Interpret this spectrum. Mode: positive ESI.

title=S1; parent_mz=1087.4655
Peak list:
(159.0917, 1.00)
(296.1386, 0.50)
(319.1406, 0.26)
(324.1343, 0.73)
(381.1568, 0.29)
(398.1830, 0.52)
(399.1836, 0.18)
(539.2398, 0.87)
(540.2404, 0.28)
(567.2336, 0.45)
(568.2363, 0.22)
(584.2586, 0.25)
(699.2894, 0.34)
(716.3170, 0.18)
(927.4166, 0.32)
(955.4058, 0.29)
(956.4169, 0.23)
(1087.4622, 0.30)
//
Fragments with one fitting formula: 159.0917 C10H11N2+. Eluted at 4.6 min.

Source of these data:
Source given for the study: food metagenome
Acquired on: maXis
Study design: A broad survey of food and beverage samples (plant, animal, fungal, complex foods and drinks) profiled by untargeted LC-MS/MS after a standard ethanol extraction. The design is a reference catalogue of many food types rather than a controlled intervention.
This injection: extract: ethanol-water (19:1); method: C18 reverse phase UHPLC, ESI positive, Bruker maXis impact HD; food category: food_source_plant; setting: solid material, frozen; material: Quinoa_raw
Study: GFOP - Food - Beverage - Data set 1
